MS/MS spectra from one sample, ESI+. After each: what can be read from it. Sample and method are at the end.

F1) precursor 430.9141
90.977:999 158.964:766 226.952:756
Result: Likely salt cluster ion: C6H6O12Na7+. Retention time: 13.0 min.

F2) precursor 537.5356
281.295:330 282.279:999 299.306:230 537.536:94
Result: Main product ions: 299.306 C18H39N2O+, 282.279 C18H36NO+, 281.295 C18H37N2+. Likely N-[2-(hexadecanoylamino)ethyl]hexadecanamide, CCCCCCCCCCCCCCCC(=O)NCCNC(=O)CCCCCCCCCCCCCCC or a close isomer (C34H68N2O2, [M+H]+). Retention time: 13.0 min.
Chance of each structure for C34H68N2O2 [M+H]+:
N-[2-(hexadecanoylamino)ethyl]hexadecanamide, CCCCCCCCCCCCCCCC(=O)NCCNC(=O)CCCCCCCCCCCCCCC 73%
2-hexyl-N-[2-(2-hexyldecanoylamino)ethyl]decanamide, CCCCCCCCC(CCCCCC)C(=O)NCCNC(=O)C(CCCCCC)CCCCCCCC 4%
something else 23%

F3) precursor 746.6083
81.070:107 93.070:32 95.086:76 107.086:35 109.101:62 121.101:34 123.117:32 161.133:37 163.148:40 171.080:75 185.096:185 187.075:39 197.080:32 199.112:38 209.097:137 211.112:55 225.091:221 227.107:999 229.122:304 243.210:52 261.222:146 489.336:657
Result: Small ions: 109.101 C8H13+, 95.086 C7H11+, 81.070 C6H9+. Ranked ion formulas (unconfirmed): C49H80NO4+ (95% of fragment height). Top candidate: [M+NH4]+ of C49H76O4. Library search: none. Retention time: 13.0 min.

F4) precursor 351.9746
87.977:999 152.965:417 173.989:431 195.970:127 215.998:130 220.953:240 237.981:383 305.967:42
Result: Likely inorganic or metal-containing ion. Retention time: 13.0 min.

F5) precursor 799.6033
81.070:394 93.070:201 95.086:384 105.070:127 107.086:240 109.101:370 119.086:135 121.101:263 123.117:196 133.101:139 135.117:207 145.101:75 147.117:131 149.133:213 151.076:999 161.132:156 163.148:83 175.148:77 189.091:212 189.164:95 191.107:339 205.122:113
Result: Small ions: 149.133 C11H17+, 135.117 C10H15+, 123.117 C9H15+, 109.101 C8H13+, 107.086 C8H11+, 95.086 C7H11+, 93.070 C7H9+, 81.070 C6H9+. Formula: undetermined. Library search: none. Retention time: 13.1 min.

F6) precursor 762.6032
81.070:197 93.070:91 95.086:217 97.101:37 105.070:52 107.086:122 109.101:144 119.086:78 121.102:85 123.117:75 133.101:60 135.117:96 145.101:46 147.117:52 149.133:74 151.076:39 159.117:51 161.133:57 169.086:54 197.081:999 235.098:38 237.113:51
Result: Fragment formulas: 197.081 C10H13O4+, 109.101 C8H13+, 95.086 C7H11+, 81.070 C6H9+. C49H80NO5+; most likely C49H76O5 as [M+NH4]+. No structure assigned. Class: Prenol lipids. Retention time: 13.1 min.

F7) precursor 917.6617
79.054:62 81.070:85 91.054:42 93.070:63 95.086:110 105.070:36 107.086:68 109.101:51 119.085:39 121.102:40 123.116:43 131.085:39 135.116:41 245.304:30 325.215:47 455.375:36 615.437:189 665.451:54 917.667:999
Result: Small ions: 131.085 C10H11+, 109.101 C8H13+, 107.086 C8H11+, 95.086 C7H11+, 93.070 C7H9+, 91.054 C7H7+, 81.070 C6H9+, 79.054 C6H7+. Formula: undetermined. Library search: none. Retention time: 13.1 min.

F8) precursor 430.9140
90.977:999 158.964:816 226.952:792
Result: Likely salt cluster ion: C6H6O12Na7+. Retention time: 13.1 min.

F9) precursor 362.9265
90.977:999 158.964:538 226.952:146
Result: Likely salt cluster ion: C5H5O10Na6+. Retention time: 13.1 min.

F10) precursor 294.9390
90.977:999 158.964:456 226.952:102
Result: Likely inorganic or metal-containing ion. Retention time: 13.1 min.

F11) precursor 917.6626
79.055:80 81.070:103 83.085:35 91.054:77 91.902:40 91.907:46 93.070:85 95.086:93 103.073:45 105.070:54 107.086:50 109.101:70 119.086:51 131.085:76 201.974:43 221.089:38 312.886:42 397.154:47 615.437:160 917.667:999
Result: Small ions: 131.085 C10H11+, 109.101 C8H13+, 105.070 C8H9+, 95.086 C7H11+, 93.070 C7H9+, 91.054 C7H7+, 81.070 C6H9+, 79.055 C6H7+. Formula: undetermined. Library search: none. Retention time: 13.1 min.

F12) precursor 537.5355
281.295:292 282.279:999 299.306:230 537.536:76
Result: Fragments: 299.306 C18H39N2O+, 282.279 C18H36NO+, 281.295 C18H37N2+. Likely N-[2-(hexadecanoylamino)ethyl]hexadecanamide, CCCCCCCCCCCCCCCC(=O)NCCNC(=O)CCCCCCCCCCCCCCC or a close isomer (C34H68N2O2, [M+H]+). Retention time: 13.1 min.
Chance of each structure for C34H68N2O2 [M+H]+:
N-[2-(hexadecanoylamino)ethyl]hexadecanamide, CCCCCCCCCCCCCCCC(=O)NCCNC(=O)CCCCCCCCCCCCCCC 73%
2-hexyl-N-[2-(2-hexyldecanoylamino)ethyl]decanamide, CCCCCCCCC(CCCCCC)C(=O)NCCNC(=O)C(CCCCCC)CCCCCCCC 4%
something else 23%

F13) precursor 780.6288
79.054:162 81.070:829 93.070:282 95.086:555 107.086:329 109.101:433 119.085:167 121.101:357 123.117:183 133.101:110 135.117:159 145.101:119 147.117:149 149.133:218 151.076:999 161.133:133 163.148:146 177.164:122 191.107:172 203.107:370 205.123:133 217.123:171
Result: Small ions: 151.076 C9H11O2+, 149.133 C11H17+, 123.117 C9H15+, 109.101 C8H13+, 107.086 C8H11+, 95.086 C7H11+, 93.070 C7H9+, 81.070 C6H9+. Formula: undetermined. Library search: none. Retention time: 13.1 min.

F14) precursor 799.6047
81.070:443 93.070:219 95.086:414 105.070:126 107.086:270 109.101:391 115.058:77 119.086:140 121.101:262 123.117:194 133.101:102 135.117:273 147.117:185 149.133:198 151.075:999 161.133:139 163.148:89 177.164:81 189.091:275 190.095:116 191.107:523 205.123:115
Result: Small ions: 149.133 C11H17+, 135.117 C10H15+, 123.117 C9H15+, 109.101 C8H13+, 107.086 C8H11+, 95.086 C7H11+, 93.070 C7H9+, 81.070 C6H9+. Formula: undetermined. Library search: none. Retention time: 13.2 min.

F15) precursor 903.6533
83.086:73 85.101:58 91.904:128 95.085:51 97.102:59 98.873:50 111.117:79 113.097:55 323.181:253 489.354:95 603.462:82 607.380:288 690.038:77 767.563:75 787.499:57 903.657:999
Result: Small ions: 111.117 C8H15+, 97.102 C7H13+, 95.085 C7H11+, 85.101 C6H13+, 83.086 C6H11+. Formula: undetermined. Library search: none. Retention time: 13.2 min.

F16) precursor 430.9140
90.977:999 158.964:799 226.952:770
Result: Likely salt cluster ion: C6H6O12Na7+. Retention time: 13.2 min.

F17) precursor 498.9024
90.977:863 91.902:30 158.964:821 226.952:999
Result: Likely salt cluster ion: C7H3O10F6Na6+. Retention time: 13.2 min.

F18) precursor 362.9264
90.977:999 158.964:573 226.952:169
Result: Likely salt cluster ion: C5H5O10Na6+. Retention time: 13.2 min.

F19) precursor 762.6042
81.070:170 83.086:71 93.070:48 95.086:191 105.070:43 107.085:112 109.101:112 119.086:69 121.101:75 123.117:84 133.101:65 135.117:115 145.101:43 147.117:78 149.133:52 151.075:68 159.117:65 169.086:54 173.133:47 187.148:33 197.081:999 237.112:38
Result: Main product ions: 197.081 C10H13O4+, 135.117 C10H15+, 109.101 C8H13+, 107.085 C8H11+, 95.086 C7H11+, 81.070 C6H9+. C49H80NO5+; most likely C49H76O5 as [M+NH4]+. No structure assigned. Class: Prenol lipids. Retention time: 13.2 min.

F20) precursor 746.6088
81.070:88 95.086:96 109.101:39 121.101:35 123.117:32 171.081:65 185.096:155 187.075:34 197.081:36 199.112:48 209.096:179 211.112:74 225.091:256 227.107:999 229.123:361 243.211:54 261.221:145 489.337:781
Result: A weak lead: PA O-39:2, C42H81O7P, [M+NH4]+. A better scan would help confirm this. Retention time: 13.2 min.

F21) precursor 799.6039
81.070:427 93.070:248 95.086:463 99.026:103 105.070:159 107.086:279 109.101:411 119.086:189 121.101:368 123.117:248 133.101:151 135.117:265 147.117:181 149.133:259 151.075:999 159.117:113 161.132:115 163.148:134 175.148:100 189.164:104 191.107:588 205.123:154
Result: Small ions: 149.133 C11H17+, 135.117 C10H15+, 123.117 C9H15+, 109.101 C8H13+, 107.086 C8H11+, 95.086 C7H11+, 93.070 C7H9+, 81.070 C6H9+. Formula: undetermined. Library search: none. Retention time: 13.2 min.

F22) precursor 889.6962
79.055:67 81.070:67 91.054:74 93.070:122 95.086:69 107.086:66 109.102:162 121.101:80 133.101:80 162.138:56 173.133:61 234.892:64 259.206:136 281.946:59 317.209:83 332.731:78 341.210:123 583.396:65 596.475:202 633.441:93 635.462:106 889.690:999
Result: Small ions: 173.133 C13H17+, 109.102 C8H13+, 107.086 C8H11+, 95.086 C7H11+, 93.070 C7H9+, 91.054 C7H7+, 81.070 C6H9+, 79.055 C6H7+. Formula: undetermined. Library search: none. Retention time: 13.3 min.

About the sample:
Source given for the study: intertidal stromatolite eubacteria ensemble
Instrument: Q Exactive
Preparation in this study: Stromatolite extracts and Combiflash C18 fractions analysed by LC-MS/MS on a Q Exactive.
This injection: setting: intertidal pool
Study: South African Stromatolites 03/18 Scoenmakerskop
